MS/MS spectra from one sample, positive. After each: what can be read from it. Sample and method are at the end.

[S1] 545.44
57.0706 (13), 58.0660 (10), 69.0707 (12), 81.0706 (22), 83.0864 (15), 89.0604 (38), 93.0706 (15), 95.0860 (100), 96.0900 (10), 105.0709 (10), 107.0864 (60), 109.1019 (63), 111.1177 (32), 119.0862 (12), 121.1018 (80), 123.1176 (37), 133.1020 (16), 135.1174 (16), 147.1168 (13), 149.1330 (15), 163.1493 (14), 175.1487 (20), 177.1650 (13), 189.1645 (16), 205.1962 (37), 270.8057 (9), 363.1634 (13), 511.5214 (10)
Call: Small ions: 123.1176 C9H15+, 111.1177 C8H15+, 109.1019 C8H13+, 95.0860 C7H11+, 89.0604 C4H9O2+. Commonly read as 89.0604 (polyethylene glycol unit), though other structures fit. tR 512 s.

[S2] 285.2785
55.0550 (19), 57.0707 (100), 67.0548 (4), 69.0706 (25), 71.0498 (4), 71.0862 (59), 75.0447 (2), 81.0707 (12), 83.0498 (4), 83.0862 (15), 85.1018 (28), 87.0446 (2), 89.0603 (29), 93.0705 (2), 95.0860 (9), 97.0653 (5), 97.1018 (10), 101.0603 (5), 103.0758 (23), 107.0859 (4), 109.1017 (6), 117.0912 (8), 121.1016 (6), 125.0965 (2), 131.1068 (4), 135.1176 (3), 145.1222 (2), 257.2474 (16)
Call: Small ions: 103.0758 C5H11O2+, 89.0603 C4H9O2+, 85.1018 C6H13+, 71.0862 C5H11+, 69.0706 C5H9+. Commonly read as 89.0603 (polyethylene glycol unit), though other structures fit. tR 520 s.

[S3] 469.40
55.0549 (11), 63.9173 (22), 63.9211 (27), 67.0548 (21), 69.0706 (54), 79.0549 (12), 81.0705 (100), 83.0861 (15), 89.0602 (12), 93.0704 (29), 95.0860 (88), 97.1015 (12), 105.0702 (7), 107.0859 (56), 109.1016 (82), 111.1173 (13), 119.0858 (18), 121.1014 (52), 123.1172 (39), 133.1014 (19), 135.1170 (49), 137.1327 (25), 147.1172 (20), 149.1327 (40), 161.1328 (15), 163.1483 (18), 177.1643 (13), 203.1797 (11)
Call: Small ions: 109.1016 C8H13+, 107.0859 C8H11+, 95.0860 C7H11+, 81.0705 C6H9+, 69.0706 C5H9+. tR 526 s.

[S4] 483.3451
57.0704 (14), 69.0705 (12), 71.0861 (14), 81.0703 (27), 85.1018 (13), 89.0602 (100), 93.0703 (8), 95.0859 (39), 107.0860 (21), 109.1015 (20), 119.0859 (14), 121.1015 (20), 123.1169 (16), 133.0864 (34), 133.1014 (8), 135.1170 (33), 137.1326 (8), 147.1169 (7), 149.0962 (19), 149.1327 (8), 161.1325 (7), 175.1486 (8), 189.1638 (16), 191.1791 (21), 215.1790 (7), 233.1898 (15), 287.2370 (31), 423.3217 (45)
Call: Small ions: 135.1170 C10H15+, 133.0864 C6H13O3+, 95.0859 C7H11+, 89.0602 C4H9O2+, 81.0703 C6H9+. Commonly read as 133.0864 (polyethylene glycol unit), 89.0602 (polyethylene glycol unit), though other structures fit. tR 526 s.

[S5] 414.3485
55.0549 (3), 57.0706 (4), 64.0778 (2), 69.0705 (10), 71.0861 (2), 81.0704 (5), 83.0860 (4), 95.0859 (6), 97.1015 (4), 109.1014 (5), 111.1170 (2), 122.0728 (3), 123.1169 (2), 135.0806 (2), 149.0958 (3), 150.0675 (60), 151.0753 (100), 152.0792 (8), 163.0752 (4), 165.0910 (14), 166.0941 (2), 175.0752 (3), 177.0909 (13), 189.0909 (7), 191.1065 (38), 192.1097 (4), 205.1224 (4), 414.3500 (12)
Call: Small ions: 95.0859 C7H11+, 81.0704 C6H9+, 69.0705 C5H9+. tR 533 s.

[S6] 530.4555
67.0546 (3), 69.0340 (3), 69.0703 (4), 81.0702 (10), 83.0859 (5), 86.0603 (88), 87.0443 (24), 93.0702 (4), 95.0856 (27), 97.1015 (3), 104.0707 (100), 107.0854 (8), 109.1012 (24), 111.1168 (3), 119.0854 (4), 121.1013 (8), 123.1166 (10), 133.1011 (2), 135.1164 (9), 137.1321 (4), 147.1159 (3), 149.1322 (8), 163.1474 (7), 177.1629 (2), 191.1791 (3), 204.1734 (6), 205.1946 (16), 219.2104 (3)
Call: Small ions: 109.1012 C8H13+, 104.0707 C4H10NO2+, 95.0856 C7H11+, 87.0443 C4H7O2+, 86.0603 C4H8NO+. tR 536 s.

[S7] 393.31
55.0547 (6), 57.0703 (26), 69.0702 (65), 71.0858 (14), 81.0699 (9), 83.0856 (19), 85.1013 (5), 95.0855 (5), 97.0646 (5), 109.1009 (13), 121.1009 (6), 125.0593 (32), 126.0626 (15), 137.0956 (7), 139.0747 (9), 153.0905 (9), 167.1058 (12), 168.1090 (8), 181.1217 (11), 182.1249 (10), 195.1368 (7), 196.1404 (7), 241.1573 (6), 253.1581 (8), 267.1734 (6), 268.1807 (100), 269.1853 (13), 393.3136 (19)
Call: Small ions: 109.1009 C8H13+, 83.0856 C6H11+, 71.0858 C5H11+, 69.0702 C5H9+, 57.0703 C4H9+. tR 537 s.

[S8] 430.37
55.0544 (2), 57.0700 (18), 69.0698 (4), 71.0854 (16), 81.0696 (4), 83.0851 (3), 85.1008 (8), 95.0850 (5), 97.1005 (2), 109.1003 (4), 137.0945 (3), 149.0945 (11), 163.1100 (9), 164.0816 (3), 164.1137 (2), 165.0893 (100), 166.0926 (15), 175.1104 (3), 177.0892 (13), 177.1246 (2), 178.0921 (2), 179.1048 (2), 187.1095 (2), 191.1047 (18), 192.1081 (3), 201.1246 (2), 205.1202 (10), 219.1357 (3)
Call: Small ions: 85.1008 C6H13+, 71.0854 C5H11+, 57.0700 C4H9+. tR 539 s.

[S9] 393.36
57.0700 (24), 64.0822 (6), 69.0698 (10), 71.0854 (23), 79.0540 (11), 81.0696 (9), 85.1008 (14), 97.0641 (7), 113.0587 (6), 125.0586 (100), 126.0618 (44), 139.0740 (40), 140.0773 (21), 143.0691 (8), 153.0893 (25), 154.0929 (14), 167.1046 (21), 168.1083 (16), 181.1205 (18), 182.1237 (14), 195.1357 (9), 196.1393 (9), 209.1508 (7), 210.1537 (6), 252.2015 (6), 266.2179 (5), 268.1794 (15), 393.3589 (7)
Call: Small ions: 85.1008 C6H13+, 79.0540 C6H7+, 71.0854 C5H11+, 69.0698 C5H9+, 57.0700 C4H9+. tR 539 s.

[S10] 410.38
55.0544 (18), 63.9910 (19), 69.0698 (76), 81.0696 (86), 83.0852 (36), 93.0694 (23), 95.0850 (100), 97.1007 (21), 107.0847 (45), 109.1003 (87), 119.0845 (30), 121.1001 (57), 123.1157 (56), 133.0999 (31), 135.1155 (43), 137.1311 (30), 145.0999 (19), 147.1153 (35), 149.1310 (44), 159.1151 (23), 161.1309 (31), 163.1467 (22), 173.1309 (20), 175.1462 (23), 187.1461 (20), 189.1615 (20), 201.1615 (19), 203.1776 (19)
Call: Small ions: 97.1007 C7H13+, 93.0694 C7H9+, 83.0852 C6H11+, 81.0696 C6H9+, 69.0698 C5H9+. tR 539 s.

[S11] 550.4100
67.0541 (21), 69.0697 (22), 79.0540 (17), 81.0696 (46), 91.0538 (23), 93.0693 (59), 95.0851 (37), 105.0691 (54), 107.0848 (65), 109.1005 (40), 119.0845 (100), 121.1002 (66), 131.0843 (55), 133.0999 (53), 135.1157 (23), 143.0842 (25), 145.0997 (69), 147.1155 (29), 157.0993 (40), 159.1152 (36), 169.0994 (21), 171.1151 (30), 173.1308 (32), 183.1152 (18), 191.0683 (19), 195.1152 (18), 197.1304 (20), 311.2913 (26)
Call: Small ions: 95.0851 C7H11+, 93.0693 C7H9+, 91.0538 C7H7+, 81.0696 C6H9+, 69.0697 C5H9+. Commonly read as 91.0538 (benzyl or tropylium), though other structures fit. tR 540 s.

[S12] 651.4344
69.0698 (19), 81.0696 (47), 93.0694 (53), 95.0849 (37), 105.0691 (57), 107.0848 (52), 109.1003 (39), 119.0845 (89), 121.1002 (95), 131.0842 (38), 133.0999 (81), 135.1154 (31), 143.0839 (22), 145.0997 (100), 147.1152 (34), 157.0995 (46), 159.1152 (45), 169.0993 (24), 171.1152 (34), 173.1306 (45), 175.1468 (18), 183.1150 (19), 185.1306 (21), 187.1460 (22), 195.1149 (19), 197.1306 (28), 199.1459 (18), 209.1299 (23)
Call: Small ions: 93.0694 C7H9+, 81.0696 C6H9+, 69.0698 C5H9+. tR 540 s.

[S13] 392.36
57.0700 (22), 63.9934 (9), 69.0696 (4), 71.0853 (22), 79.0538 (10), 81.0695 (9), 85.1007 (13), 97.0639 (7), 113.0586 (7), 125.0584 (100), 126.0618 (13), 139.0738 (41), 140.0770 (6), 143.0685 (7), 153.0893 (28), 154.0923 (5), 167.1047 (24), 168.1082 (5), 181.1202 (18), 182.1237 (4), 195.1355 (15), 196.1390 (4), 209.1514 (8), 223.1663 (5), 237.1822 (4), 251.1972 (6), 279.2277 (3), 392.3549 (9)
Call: Small ions: 85.1007 C6H13+, 81.0695 C6H9+, 79.0538 C6H7+, 71.0853 C5H11+, 57.0700 C4H9+. tR 540 s.

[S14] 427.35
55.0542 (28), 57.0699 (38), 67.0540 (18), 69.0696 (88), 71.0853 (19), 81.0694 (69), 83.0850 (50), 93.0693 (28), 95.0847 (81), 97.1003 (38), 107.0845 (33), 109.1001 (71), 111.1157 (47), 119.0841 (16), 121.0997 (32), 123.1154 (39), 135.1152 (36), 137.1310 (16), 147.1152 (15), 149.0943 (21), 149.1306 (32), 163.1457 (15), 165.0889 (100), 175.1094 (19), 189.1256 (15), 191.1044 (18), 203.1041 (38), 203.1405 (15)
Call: Small ions: 81.0694 C6H9+, 71.0853 C5H11+, 69.0696 C5H9+, 57.0699 C4H9+, 55.0542 C4H7+. tR 541 s.

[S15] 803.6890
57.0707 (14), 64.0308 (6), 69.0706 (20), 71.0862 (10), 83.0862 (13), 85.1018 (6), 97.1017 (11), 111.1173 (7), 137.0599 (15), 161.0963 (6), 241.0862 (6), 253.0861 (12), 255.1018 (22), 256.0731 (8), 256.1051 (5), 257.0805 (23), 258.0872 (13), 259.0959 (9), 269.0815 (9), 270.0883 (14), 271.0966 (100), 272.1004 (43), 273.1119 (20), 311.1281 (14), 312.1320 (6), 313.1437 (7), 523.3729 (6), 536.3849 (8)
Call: Small ions: 111.1173 C8H15+, 97.1017 C7H13+, 83.0862 C6H11+, 71.0862 C5H11+, 69.0706 C5H9+. tR 546 s.

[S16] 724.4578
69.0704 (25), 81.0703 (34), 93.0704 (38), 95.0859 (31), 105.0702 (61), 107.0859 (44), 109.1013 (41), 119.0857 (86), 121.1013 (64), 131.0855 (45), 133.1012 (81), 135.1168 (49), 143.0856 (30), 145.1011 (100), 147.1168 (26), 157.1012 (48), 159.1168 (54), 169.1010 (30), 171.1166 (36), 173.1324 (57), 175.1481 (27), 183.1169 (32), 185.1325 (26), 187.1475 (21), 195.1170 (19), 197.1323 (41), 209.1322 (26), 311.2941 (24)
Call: Small ions: 173.1324 C13H17+, 145.1011 C11H13+, 133.1012 C10H13+, 119.0857 C9H11+, 105.0702 C8H9+. tR 548 s.

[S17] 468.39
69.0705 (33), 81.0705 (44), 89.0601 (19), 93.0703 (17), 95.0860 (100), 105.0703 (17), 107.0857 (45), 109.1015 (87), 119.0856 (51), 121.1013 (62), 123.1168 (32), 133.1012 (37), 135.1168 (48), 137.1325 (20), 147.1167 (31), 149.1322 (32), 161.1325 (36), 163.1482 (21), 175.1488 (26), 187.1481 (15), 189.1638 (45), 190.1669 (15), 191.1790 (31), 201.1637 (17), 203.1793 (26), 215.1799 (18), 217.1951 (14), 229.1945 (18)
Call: Best ion formula, uncertain: C32H51O2+. What was isolated is the M+1 isotope of that ion. tR 550 s.

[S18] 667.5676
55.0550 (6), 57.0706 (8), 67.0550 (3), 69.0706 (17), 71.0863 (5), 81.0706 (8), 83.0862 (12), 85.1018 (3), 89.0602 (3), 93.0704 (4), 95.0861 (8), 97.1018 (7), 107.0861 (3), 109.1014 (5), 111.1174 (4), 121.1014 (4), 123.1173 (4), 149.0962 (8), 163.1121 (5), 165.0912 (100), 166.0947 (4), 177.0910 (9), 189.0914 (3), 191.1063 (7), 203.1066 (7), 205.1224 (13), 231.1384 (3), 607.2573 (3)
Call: Small ions: 149.0962 C10H13O+, 95.0861 C7H11+, 83.0862 C6H11+, 81.0706 C6H9+, 69.0706 C5H9+. tR 560 s.

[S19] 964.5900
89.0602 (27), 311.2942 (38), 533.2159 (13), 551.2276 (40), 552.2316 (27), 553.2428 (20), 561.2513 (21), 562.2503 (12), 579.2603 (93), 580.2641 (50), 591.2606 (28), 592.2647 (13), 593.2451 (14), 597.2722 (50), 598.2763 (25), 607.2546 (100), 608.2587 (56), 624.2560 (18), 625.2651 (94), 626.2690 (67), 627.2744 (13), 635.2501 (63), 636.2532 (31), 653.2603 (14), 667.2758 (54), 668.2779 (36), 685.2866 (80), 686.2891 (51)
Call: Small ions: 89.0602 C4H9O2+. Commonly read as 89.0602 (polyethylene glycol unit), though other structures fit. tR 565 s.

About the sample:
Organism: Euphorbiaceae
Mass spectrometer: Q-Exactive Plus
Preparation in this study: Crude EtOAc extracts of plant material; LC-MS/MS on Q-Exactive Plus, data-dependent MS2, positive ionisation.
Extract: ethyl acetate
Material: plant crude extract
Method: Q-Exactive Plus, ddMS2, positive mode
Setting: New Caledonia
Project: New Caledonian Euphorbiaceae part2
